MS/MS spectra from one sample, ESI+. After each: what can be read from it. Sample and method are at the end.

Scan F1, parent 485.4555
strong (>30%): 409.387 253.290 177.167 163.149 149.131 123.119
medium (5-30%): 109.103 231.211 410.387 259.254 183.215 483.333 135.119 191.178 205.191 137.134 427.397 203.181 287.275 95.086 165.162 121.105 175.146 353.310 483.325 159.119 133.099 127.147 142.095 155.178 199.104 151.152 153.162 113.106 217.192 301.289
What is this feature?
By mass alone: 163.149 C12H19+, 155.178 C11H23+, 153.162 C11H21+, 127.147 C9H19+, 113.106 C6H13N2+. No formula scored well. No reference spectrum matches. tR 976 s.

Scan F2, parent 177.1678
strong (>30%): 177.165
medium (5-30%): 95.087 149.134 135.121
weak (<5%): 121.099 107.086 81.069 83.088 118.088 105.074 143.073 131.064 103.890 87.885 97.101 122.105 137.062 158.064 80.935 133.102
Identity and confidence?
Mass differences fit C3H6 to 135.121. No formula scored well. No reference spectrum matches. tR 977 s.

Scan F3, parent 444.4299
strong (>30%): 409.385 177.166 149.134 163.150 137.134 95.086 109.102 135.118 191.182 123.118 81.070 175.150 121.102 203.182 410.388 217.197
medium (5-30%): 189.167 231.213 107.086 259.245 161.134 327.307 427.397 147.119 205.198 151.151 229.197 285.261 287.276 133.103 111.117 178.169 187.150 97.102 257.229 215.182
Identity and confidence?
By mass alone: 135.118 C10H15+, 123.118 C9H15+, 121.102 C9H13+, 111.117 C8H15+, 109.102 C8H13+, 107.086 C8H11+, 97.102 C7H13+, 95.086 C7H11+. No formula scored well. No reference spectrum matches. tR 978 s.

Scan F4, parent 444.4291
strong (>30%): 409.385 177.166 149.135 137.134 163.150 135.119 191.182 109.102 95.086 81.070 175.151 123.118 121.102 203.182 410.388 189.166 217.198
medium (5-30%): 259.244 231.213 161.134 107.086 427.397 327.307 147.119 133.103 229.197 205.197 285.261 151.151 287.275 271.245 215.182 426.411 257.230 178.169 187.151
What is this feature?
By mass alone: 163.150 C12H19+, 137.134 C10H17+, 123.118 C9H15+, 121.102 C9H13+, 109.102 C8H13+, 107.086 C8H11+, 95.086 C7H11+. No formula scored well. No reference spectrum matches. tR 978 s.

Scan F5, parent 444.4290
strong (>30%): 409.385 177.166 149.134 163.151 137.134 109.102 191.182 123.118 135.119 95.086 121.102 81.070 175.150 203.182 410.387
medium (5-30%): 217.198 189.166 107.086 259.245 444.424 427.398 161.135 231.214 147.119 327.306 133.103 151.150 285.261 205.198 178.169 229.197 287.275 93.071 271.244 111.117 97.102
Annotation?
Mass differences fit NH3 to 427.398. By mass alone: 137.134 C10H17+, 123.118 C9H15+, 121.102 C9H13+, 111.117 C8H15+, 109.102 C8H13+, 107.086 C8H11+, 97.102 C7H13+, 95.086 C7H11+, 93.071 C7H9+. No formula scored well. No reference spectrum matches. tR 979 s.

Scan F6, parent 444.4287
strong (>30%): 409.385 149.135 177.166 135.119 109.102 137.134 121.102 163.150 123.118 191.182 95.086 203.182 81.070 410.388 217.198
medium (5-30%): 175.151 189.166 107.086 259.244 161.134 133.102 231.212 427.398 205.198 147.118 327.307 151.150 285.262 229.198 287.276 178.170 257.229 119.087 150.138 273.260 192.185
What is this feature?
Mass differences fit NH3 to 427.398. By mass alone: 151.150 C11H19+, 123.118 C9H15+, 121.102 C9H13+, 109.102 C8H13+, 107.086 C8H11+. No formula scored well. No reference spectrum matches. tR 980 s.

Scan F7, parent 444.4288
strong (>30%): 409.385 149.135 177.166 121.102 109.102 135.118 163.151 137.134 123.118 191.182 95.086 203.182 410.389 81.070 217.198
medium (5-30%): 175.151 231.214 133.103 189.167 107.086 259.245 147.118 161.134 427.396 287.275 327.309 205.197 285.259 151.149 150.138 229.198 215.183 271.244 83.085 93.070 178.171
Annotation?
By mass alone: 151.149 C11H19+, 137.134 C10H17+, 135.118 C10H15+, 123.118 C9H15+, 121.102 C9H13+, 109.102 C8H13+, 107.086 C8H11+, 95.086 C7H11+, 83.085 C6H11+. No formula scored well. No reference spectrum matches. tR 980 s.

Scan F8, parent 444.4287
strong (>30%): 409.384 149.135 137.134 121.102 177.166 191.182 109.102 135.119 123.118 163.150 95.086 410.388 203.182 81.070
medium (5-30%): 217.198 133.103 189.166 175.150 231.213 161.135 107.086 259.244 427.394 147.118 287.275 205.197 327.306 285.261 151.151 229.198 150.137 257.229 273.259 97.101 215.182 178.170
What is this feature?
By mass alone: 137.134 C10H17+, 123.118 C9H15+, 121.102 C9H13+, 109.102 C8H13+, 107.086 C8H11+, 97.101 C7H13+, 95.086 C7H11+. No formula scored well. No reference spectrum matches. tR 981 s.

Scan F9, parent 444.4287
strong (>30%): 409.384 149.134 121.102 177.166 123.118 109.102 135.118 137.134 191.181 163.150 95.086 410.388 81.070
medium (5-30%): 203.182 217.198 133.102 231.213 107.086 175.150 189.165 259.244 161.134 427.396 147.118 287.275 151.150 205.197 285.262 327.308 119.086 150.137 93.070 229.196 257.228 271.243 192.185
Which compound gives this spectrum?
By mass alone: 151.150 C11H19+, 137.134 C10H17+, 135.118 C10H15+, 123.118 C9H15+, 121.102 C9H13+, 109.102 C8H13+, 107.086 C8H11+, 95.086 C7H11+, 93.070 C7H9+. No formula scored well. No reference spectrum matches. tR 981 s.

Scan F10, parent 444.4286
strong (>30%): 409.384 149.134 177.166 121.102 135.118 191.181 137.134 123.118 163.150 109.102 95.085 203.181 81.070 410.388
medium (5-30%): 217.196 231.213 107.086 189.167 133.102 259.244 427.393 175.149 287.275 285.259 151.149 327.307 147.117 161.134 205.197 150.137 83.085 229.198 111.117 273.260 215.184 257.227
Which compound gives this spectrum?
By mass alone: 151.149 C11H19+, 149.134 C11H17+, 137.134 C10H17+, 135.118 C10H15+, 123.118 C9H15+, 121.102 C9H13+, 111.117 C8H15+, 109.102 C8H13+, 107.086 C8H11+, 83.085 C6H11+. No formula scored well. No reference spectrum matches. tR 982 s.

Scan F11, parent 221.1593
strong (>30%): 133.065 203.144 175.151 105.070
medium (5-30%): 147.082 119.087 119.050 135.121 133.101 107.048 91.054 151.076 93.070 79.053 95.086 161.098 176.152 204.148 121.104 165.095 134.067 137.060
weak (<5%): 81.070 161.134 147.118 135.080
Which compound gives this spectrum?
No formula scored well. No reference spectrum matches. tR 983 s.

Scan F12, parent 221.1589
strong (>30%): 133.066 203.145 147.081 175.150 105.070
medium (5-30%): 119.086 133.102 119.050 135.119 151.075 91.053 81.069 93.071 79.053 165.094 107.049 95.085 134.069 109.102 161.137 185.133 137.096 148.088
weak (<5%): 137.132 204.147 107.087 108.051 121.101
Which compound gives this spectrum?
No formula scored well. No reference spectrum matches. tR 983 s.

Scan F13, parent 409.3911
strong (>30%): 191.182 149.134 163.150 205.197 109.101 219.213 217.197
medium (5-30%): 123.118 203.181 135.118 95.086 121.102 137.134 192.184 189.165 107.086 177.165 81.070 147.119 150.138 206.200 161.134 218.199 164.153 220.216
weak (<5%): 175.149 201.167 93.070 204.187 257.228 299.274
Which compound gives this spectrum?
By mass alone: 149.134 C11H17+, 137.134 C10H17+, 135.118 C10H15+, 123.118 C9H15+, 121.102 C9H13+. No formula scored well. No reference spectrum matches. tR 984 s.

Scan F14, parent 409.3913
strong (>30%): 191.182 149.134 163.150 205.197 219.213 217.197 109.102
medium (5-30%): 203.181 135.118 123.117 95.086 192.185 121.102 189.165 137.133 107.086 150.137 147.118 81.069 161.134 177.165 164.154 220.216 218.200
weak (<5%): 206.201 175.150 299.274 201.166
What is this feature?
By mass alone: 163.150 C12H19+, 137.133 C10H17+, 135.118 C10H15+, 123.117 C9H15+, 121.102 C9H13+, 109.102 C8H13+, 107.086 C8H11+. No formula scored well. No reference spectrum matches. tR 984 s.

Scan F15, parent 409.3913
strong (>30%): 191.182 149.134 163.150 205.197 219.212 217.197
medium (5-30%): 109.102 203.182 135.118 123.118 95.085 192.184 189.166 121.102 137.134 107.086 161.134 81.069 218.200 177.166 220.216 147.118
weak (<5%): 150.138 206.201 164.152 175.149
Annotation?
By mass alone: 149.134 C11H17+, 137.134 C10H17+, 135.118 C10H15+, 123.118 C9H15+, 121.102 C9H13+, 109.102 C8H13+, 107.086 C8H11+. No formula scored well. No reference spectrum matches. tR 985 s.

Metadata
Organism or sample type: Euphorbia amygdaloides
Acquired on: Maxis II q-TOF
Preparation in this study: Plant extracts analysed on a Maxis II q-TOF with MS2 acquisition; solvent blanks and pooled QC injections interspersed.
This injection: material: stem
Dataset: Various plant parts
